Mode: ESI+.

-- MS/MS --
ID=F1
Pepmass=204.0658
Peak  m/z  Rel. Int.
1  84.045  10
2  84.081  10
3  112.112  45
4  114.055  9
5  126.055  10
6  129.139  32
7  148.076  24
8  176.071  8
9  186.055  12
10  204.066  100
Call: Composition C11H10NO3+; not identified further. May be an in-source fragment. Retention time: 450 s.

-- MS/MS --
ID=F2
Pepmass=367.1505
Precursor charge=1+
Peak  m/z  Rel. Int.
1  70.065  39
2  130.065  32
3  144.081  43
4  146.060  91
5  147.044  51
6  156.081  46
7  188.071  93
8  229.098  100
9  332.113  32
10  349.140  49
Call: [M+H]+ of C17H22N2O7; probably 1-beta-D-Glucopyranosyl-L-tryptophan, NC(Cc1cn(C2OC(CO)C(O)C(O)C2O)c2ccccc12)C(=O)O or a near isomer. (p = 0.82). Retention time: 456 s.
Possible structures for C17H22N2O7 [M+H]+ (probability): Tryptophan 2-C-mannoside, NC(Cc1c(C2OC(CO)C(O)C(O)C2O)[nH]c2ccccc12)C(=O)O, p=30% | 1-beta-D-Glucopyranosyl-L-tryptophan, NC(Cc1cn(C2OC(CO)C(O)C(O)C2O)c2ccccc12)C(=O)O, p=22% | O=C(O)C1Cc2c([nH]c3ccccc23)C(C(O)C(O)C(O)C(O)CO)N1, p=3% | none of these, p=45%
Peak formulas, by exact mass: 70.065 C4H8N+ | 130.065 C9H8N+ | 144.081 C10H10N+ | 146.060 C9H8NO+ | 147.044 C9H7O2+ | 156.081 C11H10N+ | 188.071 C11H10NO2+ | 229.098 C13H13N2O2+ | 332.113 C17H18NO6+ (loss of H2O + NH3) | 349.140 C17H21N2O6+ (loss of H2O)

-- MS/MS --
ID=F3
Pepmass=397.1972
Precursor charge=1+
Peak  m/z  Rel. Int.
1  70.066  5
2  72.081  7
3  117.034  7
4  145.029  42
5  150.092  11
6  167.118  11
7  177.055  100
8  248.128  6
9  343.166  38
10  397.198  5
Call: Likely formula C19H28N2O7 ([M+H]+, ion C19H29N2O7+). (p = 0.79). Retention time: 461 s.
Peak formulas, by exact mass: 70.066 C4H8N+ | 72.081 C4H10N+ | 117.034 C8H5O+ | 145.029 C9H5O2+ | 150.092 C9H12NO+ | 167.118 C9H15N2O+ | 177.055 C10H9O3+ | 248.128 C14H18NO3+ | 343.166 C19H23N2O4+ (loss of 3 H2O) | 397.198 C19H29N2O7+ precursor

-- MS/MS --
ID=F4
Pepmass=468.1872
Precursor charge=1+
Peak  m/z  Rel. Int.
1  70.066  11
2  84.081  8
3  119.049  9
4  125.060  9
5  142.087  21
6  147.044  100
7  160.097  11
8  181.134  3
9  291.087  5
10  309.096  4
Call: Likely formula C22H29NO10 ([M+H]+, ion C22H30NO10+). Class: Cinnamic acids and derivatives. (p = 0.73). Retention time: 462 s.
Peak formulas, by exact mass: 70.066 C4H8N+ | 84.081 C5H10N+ | 119.049 C8H7O+ | 125.060 C7H9O2+ | 142.087 C7H12NO2+ | 147.044 C9H7O2+ | 160.097 C7H14NO3+ | 291.087 C15H15O6+

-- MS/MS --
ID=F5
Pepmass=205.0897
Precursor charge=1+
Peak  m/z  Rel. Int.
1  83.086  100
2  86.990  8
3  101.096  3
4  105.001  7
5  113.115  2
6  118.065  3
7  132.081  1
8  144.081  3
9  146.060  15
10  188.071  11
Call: Tentative composition C9H17O3S+. (p = 0.75). Retention time: 463 s.
Possible structures for C9H16O3S [M+H]+ (probability): 6-hydroxyhexyl 2-sulfanylprop-2-enoate, C=C(S)C(=O)OCCCCCCO, p=23% | none of these, p=77%
Peak formulas, by exact mass: 83.086 C6H11+ | 86.990 C3H3OS+ | 105.001 C3H5O2S+

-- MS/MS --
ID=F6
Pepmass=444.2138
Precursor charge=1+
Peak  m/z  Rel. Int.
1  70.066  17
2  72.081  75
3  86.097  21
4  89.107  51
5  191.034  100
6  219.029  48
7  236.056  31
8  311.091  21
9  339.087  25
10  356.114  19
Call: Small ions: 89.107 C4H13N2+, 86.097 C5H12N+, 72.081 C4H10N+, 70.066 C4H8N+. Commonly read as 86.097 (leucine or isoleucine immonium), 70.066 (proline immonium), though other structures fit. Formula candidates: C23H30N3O6+ 0.45. Retention time: 467 s.

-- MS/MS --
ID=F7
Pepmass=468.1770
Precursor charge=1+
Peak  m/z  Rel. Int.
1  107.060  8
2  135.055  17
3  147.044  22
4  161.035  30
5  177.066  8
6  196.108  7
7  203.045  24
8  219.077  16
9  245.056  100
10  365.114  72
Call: Tentative composition C24H26N3O7+. (p = 0.57). Retention time: 468 s.
Peak formulas, by exact mass: 107.060 C6H7N2+ | 135.055 C7H7N2O+ | 147.044 C9H7O2+ | 161.035 C8H5N2O2+ | 177.066 C9H9N2O2+ | 196.108 C9H14N3O2+ | 203.045 C10H7N2O3+ | 219.077 C11H11N2O3+ | 245.056 C12H9N2O4+ | 365.114 C20H17N2O5+

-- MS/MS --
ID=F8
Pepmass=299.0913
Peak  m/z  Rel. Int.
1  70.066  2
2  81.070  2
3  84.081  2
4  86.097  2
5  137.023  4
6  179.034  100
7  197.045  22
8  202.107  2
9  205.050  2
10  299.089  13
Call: Tentative composition C17H15O5+. (p = 0.51). Retention time: 470 s.
Peak formulas, by exact mass: 179.034 C9H7O4+ | 197.045 C9H9O5+ | 299.089 C17H15O5+ precursor

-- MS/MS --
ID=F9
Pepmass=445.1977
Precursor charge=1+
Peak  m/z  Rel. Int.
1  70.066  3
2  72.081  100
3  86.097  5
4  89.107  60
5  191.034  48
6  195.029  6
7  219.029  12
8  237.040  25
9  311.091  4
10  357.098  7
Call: Tentative composition C23H29N2O7+. (p = 0.60). Retention time: 473 s.
Peak formulas, by exact mass: 72.081 C4H10N+ | 86.097 C5H12N+ | 89.107 C4H13N2+ | 191.034 C10H7O4+ | 195.029 C9H7O5+ | 219.029 C11H7O5+ | 237.040 C11H9O6+ | 311.091 C18H15O5+ | 357.098 C19H17O7+ (loss of C4H12N2)

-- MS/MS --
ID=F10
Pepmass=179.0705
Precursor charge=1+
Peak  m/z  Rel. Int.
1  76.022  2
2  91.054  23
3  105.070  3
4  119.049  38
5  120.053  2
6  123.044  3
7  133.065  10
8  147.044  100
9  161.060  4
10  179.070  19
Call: [M+H]+ of C10H10O3; probably Methyl 4-hydroxycinnamate, COC(=O)C=Cc1ccc(O)cc1 or a near isomer. Class: Cinnamic acids and derivatives. (p = 0.73). Retention time: 475 s.
Possible structures for C10H10O3 [M+H]+ (probability): Methyl 4-hydroxycinnamate, COC(=O)C=Cc1ccc(O)cc1, p=32% | methyl (2E)-3-(3-hydroxyphenyl)acrylate, COC(=O)C=Cc1cccc(O)c1, p=4% | none of these, p=64%
Peak formulas, by exact mass: 91.054 C7H7+ (loss of C3H4O3) | 119.049 C8H7O+ (loss of C2H4O2) | 133.065 C9H9O+ (loss of CH2O2) | 147.044 C9H7O2+ (loss of CH4O) | 161.060 C10H9O2+ (loss of H2O) | 179.070 C10H11O3+ precursor

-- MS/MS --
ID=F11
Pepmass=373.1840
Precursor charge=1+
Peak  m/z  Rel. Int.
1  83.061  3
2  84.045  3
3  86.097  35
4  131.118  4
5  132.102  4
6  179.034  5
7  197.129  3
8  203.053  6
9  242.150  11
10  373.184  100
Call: Tentative composition C17H26N4NaO4+. This ion alone may not settle the call. (p = 0.55). Retention time: 478 s.
Peak formulas, by exact mass: 83.061 C4H7N2+ | 84.045 C4H6NO+ | 86.097 C5H12N+ | 131.118 C6H15N2O+ | 132.102 C6H14NO2+ | 179.034 C9H7O4+ | 197.129 C10H17N2O2+ | 242.150 C11H20N3O3+ | 373.184 C17H26N4NaO4+ precursor

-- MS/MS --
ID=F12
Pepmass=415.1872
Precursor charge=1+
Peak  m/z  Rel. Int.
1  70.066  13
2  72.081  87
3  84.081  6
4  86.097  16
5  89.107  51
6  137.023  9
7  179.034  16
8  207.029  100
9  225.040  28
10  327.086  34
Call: Likely formula C22H26N2O6 ([M+H]+, ion C22H27N2O6+). (p = 0.73). Retention time: 480 s.
Peak formulas, by exact mass: 70.066 C4H8N+ | 72.081 C4H10N+ | 84.081 C5H10N+ | 86.097 C5H12N+ | 89.107 C4H13N2+ | 137.023 C7H5O3+ | 179.034 C9H7O4+ | 207.029 C10H7O5+ | 225.040 C10H9O6+ | 327.086 C18H15O6+ (loss of C4H12N2)

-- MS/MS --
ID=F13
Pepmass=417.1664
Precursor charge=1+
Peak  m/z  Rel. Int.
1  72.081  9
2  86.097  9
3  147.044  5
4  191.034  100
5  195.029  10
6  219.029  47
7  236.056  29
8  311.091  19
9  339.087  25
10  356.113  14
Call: Tentative composition C21H25N2O7+. (p = 0.76). Retention time: 489 s.
Peak formulas, by exact mass: 72.081 C4H10N+ | 86.097 C5H12N+ | 147.044 C9H7O2+ | 191.034 C10H7O4+ | 195.029 C9H7O5+ | 219.029 C11H7O5+ | 236.056 C11H10NO5+ | 311.091 C18H15O5+ | 339.087 C19H15O6+ (loss of C2H10N2O) | 356.113 C19H18NO6+ (loss of C2H7NO)

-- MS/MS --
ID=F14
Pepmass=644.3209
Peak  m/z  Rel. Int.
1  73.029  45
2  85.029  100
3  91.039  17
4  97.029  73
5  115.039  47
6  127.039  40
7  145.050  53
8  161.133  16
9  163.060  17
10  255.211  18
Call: Small ions: 161.133 C12H17+, 127.039 C6H7O3+, 115.039 C5H7O3+, 97.029 C5H5O2+, 91.039 C3H7O3+, 85.029 C4H5O2+, 73.029 C3H5O2+. Formula candidates: C38H46NO8+ 0.14. Retention time: 491 s.

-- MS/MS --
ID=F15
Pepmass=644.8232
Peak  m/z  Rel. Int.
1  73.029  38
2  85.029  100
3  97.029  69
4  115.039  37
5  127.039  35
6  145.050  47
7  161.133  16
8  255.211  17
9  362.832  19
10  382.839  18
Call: Small ions: 161.133 C12H17+, 127.039 C6H7O3+, 115.039 C5H7O3+, 97.029 C5H5O2+, 85.029 C4H5O2+, 73.029 C3H5O2+. Retention time: 492 s.

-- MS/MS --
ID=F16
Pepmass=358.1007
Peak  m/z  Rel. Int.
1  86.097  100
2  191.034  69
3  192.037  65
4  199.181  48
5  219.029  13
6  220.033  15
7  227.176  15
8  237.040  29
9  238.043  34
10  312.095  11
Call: Mass differences fit CH2O2 to 312.095. Small ions: 86.097 C5H12N+. Commonly read as 86.097 (leucine or isoleucine immonium), though other structures fit. Formula candidates: C15H17N3NaO6+ 0.15. Retention time: 499 s.

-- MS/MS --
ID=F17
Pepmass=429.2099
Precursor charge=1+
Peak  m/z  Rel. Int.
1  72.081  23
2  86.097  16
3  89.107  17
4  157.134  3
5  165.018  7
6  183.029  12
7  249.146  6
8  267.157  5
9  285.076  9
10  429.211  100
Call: Mass differences fit C6H10O5 to 267.157, C6H12O6 to 249.146. Small ions: 157.134 C8H17N2O+, 89.107 C4H13N2+, 86.097 C5H12N+, 72.081 C4H10N+. Commonly read as 86.097 (leucine or isoleucine immonium), though other structures fit. Formula candidates: C17H29N6O7+ 0.15. Retention time: 502 s.

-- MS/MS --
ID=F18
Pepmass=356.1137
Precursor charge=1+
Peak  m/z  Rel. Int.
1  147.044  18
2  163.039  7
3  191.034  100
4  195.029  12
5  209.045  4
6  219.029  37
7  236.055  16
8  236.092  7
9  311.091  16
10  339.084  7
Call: Tentatively O=C1CCC(c2c(O)cc3c(c2O)C(=O)CC(c2ccc(O)cc2)O3)N1 or a related isomer (C19H17NO6, [M+H]+). Class: Flavonoids. (p = 0.52). Retention time: 505 s.
Possible structures for C19H17NO6 [M+H]+ (probability): O=C1CCC(c2c(O)cc3c(c2O)C(=O)CC(c2ccc(O)cc2)O3)N1, p=44% | O=C1CCC(c2c(O)cc(O)c3c2OC(c2ccc(O)cc2)CC3=O)N1, p=19% | none of these, p=37%
Peak formulas, by exact mass: 147.044 C9H7O2+ | 163.039 C9H7O3+ | 191.034 C10H7O4+ | 195.029 C9H7O5+ | 209.045 C10H9O5+ | 219.029 C11H7O5+ | 236.055 C11H10NO5+ | 236.092 C12H14NO4+ | 311.091 C18H15O5+ (loss of CH3NO)

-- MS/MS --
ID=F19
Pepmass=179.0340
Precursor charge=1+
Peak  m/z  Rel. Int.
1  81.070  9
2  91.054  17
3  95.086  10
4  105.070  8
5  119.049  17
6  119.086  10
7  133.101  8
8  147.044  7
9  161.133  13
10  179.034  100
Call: Composition C9H7O4+; not identified further. Retention time: 505 s.

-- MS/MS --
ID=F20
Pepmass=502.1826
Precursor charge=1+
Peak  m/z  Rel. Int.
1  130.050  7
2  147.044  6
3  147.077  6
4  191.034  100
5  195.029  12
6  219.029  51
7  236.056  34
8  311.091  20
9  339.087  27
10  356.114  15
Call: Small ions: 147.077 C5H11N2O3+, 130.050 C5H8NO3+. Formula candidates: C24H28N3O9+ 0.36. Retention time: 505 s.

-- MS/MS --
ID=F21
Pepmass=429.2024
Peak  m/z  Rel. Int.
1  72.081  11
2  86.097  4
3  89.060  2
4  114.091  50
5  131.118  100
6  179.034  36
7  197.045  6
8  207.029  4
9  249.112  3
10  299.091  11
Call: Formula candidates: C23H29N2O6+ 0.68. Top candidate: [M+H]+ of C23H28N2O6. If C23H29N2O6+: fragments: 299.091 C17H15O5+, 197.045 C9H9O5+, 179.034 C9H7O4+, 131.118 C6H15N2O+, 114.091 C6H12NO+, 86.097 C5H12N+, 72.081 C4H10N+. Retention time: 508 s.

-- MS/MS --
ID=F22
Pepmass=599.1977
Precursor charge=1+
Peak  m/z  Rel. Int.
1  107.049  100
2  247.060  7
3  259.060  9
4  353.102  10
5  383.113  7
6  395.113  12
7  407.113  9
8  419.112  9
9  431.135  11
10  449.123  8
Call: [M+H]+ of C27H34O15, probably Phloretin + C-Hex, C-Hex, O=C(CCc1ccc(O)cc1)c1c(O)c(C2OC(CO)C(O)C(O)C2O)c(O)c(C2OC(CO)C(O)C(O)C2O)c1O. Class: Linear 1,3-diarylpropanoids. (p = 0.73). Retention time: 509 s.
Possible structures for C27H34O15 [M+H]+ (probability): Phloretin + C-Hex, C-Hex, O=C(CCc1ccc(O)cc1)c1c(O)c(C2OC(CO)C(O)C(O)C2O)c(O)c(C2OC(CO)C(O)C(O)C2O)c1O, p=73% | O=C(CCc1cc(C2OC(CO)C(O)C(O)C2O)c(O)c(C2OC(CO)C(O)C(O)C2O)c1)c1c(O)cc(O)cc1O, p=4% | none of these, p=23%
Peak formulas, by exact mass: 107.049 C7H7O+ hydroxybenzyl | 247.060 C13H11O5+ | 259.060 C14H11O5+ | 419.112 C24H19O7+ | 431.135 C22H23O9+ | 449.123 C25H21O8+

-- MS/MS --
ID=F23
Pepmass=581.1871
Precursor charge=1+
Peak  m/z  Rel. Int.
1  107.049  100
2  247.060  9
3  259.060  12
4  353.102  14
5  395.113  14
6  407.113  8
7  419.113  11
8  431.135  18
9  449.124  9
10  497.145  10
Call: Likely formula C27H32O14 ([M+H]+, ion C27H33O14+). (p = 0.78). Retention time: 509 s.
Possible structures for C27H34O15 [M+H-H2O]+ (probability): Phloretin + C-Hex, C-Hex, O=C(CCc1ccc(O)cc1)c1c(O)c(C2OC(CO)C(O)C(O)C2O)c(O)c(C2OC(CO)C(O)C(O)C2O)c1O, p=10% | none of these, p=90%
Peak formulas, by exact mass: 107.049 C7H7O+ | 247.060 C13H11O5+ | 259.060 C14H11O5+ | 353.102 C20H17O6+ | 419.113 C24H19O7+ | 431.135 C22H23O9+ | 449.124 C25H21O8+ | 497.145 C26H25O10+ (loss of CH8O4)

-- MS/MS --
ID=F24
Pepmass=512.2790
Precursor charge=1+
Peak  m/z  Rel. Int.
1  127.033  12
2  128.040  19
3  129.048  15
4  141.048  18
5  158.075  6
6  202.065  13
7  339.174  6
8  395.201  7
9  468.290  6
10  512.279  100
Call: Mass differences fit CO2 to 468.290. Formula candidates: C25H42N3O6S+ 0.33. Retention time: 509 s.

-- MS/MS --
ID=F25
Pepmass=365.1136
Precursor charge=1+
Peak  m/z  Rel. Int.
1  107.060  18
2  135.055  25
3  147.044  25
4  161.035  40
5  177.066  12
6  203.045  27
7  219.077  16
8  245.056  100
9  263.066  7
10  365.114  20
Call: Formula candidates: C20H17N2O5+ 0.69. Top candidate: [M+H]+ of C20H16N2O5. If C20H17N2O5+: assigned ions: 263.066 C12H11N2O5+, 245.056 C12H9N2O4+, 219.077 C11H11N2O3+, 203.045 C10H7N2O3+, 177.066 C9H9N2O2+, 161.035 C8H5N2O2+, 147.044 C9H7O2+, 135.055 C7H7N2O+, 107.060 C6H7N2+. Retention time: 514 s.

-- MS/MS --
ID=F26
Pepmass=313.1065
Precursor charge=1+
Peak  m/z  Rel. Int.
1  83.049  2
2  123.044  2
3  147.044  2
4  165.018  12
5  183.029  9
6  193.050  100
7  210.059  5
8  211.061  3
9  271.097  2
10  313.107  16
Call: Likely formula C18H16O5 ([M+H]+, ion C18H17O5+). (p = 0.72). Retention time: 516 s.
Possible structures for C18H16O5 [M+H]+ (probability): C=CCc1c(O)cc(O)c2c1OC(c1ccc(O)cc1)CC2=O, p=8% | C=CCc1c(O)cc(O)c(C(=O)C=Cc2ccc(O)cc2)c1O, p=8% | C=CCc1c(O)cc2c(c1O)C(=O)CC(c1ccc(O)cc1)O2, p=8% | none of these, p=76%
Peak formulas, by exact mass: 165.018 C8H5O4+ | 183.029 C8H7O5+ | 193.050 C10H9O4+ | 313.107 C18H17O5+ precursor

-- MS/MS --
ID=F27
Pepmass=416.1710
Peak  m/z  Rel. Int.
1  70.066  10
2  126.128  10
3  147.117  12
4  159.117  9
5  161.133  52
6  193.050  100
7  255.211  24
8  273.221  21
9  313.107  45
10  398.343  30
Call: Tentative composition C22H26NO7+. (p = 0.70). Retention time: 517 s.
Peak formulas, by exact mass: 70.066 C4H8N+ | 126.128 C8H16N+ | 147.117 C11H15+ | 159.117 C12H15+ | 161.133 C12H17+ | 193.050 C10H9O4+ | 313.107 C18H17O5+

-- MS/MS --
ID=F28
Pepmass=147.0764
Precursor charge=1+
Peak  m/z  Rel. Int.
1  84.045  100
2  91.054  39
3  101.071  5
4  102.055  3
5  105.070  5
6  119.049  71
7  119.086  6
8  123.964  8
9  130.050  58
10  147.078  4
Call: [M+H]+ of C5H10N2O3; probably Glutamine, NC(=O)CCC(N)C(=O)O or a near isomer. Class: Carboxylic acids and derivatives. (p = 0.76). Retention time: 522 s.
Possible structures for C5H10N2O3 [M+H]+ (probability): Glutamine, NC(=O)CCC(N)C(=O)O, p=47% | none of these, p=53%
Peak formulas, by exact mass: 84.045 C4H6NO+ (loss of CH5NO2) | 101.071 C4H9N2O+ (loss of CH2O2) | 130.050 C5H8NO3+ (loss of NH3) | 147.078 C5H11N2O3+ precursor

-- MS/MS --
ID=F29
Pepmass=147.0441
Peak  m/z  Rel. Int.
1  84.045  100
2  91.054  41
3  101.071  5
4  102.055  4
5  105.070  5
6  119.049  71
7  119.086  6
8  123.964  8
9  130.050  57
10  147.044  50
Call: Composition C9H7O2+; not identified further. Retention time: 522 s.

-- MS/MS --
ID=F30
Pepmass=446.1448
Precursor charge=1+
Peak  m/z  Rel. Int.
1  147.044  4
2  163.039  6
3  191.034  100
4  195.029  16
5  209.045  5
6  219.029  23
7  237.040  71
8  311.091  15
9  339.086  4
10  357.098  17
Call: Tentative composition C22H24NO9+. (p = 0.76). Retention time: 524 s.
Peak formulas, by exact mass: 163.039 C9H7O3+ | 191.034 C10H7O4+ | 195.029 C9H7O5+ | 209.045 C10H9O5+ | 219.029 C11H7O5+ | 237.040 C11H9O6+ | 311.091 C18H15O5+ | 357.098 C19H17O7+ (loss of C3H7NO2)

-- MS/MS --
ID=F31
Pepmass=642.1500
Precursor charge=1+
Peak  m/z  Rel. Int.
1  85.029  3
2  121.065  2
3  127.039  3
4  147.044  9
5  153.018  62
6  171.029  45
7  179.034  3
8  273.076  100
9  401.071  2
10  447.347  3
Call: Formula candidates: C23H32NO20+ 0.31; C21H33NNaO20+ 0.17. Retention time: 527 s.

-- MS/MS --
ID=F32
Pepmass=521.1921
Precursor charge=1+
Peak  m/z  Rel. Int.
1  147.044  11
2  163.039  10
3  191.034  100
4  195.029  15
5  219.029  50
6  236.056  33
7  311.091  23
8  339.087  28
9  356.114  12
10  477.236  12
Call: Formula candidates: C28H29N2O8+ 0.28. Retention time: 542 s.

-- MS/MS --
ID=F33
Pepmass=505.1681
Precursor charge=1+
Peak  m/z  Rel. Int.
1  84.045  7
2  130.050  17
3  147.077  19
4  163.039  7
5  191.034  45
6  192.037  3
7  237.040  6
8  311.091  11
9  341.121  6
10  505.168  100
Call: Small ions: 147.077 C5H11N2O3+, 130.050 C5H8NO3+, 84.045 C4H6NO+. Commonly read as 84.045 (glutamate or glutamine fragment), though other structures fit. Formula candidates: C20H29N2O13+ 0.39. Retention time: 550 s.

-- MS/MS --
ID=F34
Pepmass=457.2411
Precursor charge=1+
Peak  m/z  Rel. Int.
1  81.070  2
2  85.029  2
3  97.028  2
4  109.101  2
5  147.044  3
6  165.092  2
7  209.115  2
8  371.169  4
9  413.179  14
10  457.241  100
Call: Tentative composition C21H38NaO9+. (p = 0.55). Retention time: 553 s.
Peak formulas, by exact mass: 81.070 C6H9+ | 85.029 C4H5O2+ | 97.028 C5H5O2+ | 109.101 C8H13+ | 147.044 C9H7O2+ | 165.092 C10H13O2+ | 209.115 C10H18NaO3+ | 413.179 C18H30NaO9+ (loss of C3H8) | 457.241 C21H38NaO9+ precursor

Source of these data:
Organism or sample type: Solanum lycopersicum
Mass spectrometer: Q Exactive
Study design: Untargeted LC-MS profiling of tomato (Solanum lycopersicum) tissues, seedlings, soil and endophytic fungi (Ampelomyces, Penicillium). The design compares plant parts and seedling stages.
Extract: methanol-water (1:1)
Material: Core
Method: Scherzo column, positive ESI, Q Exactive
Project: Tomato Endophyte Positive Mode
MassIVE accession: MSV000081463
